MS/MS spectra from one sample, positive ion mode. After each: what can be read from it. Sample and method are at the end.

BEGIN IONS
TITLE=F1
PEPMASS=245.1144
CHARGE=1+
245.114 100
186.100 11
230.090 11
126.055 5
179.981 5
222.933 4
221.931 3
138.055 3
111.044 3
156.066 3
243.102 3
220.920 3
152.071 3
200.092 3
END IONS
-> Tentative composition C10H17N2O5+. Elutes at 1.2 min.
Ranked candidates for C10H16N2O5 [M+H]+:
  Palythine, COC1=C(N)CC(O)(CO)CC1=NCC(=O)O, p=0.38
  CC(=O)NC1COC2C(OCC(N)=O)COC12, p=0.03
  none of these, p=0.59
Peak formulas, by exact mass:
  m/z 111.044 C6H7O2+
  m/z 126.055 C6H8NO2+
  m/z 138.055 C7H8NO2+
  m/z 152.071 C8H10NO2+ (C2H7NO3 lost)
  m/z 156.066 C7H10NO3+ (C3H7NO2 lost)
  m/z 200.092 C9H14NO4+ (CH3NO lost)
  m/z 230.090 C9H14N2O5+•
  m/z 245.114 C10H17N2O5+ precursor

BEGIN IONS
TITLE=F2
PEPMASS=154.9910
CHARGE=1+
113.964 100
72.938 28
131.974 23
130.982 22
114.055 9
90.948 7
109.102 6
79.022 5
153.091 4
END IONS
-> Likely inorganic or metal-containing ion. Elutes at 1.2 min.

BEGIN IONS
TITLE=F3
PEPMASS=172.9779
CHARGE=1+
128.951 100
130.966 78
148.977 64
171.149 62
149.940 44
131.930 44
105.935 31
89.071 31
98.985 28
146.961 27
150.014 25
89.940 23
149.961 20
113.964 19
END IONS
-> Likely inorganic or metal-containing ion. Elutes at 1.2 min.

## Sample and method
Listed for the study as a whole: Synechococcus, environmental samples
Acquired on: Q Exactive HF-X
Preparation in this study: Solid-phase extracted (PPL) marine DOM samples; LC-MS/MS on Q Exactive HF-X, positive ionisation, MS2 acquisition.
Method: positive mode, MS2, Q Exactive HF-X
Data set: DOM Interlab-LCMS 2021 - lab 18
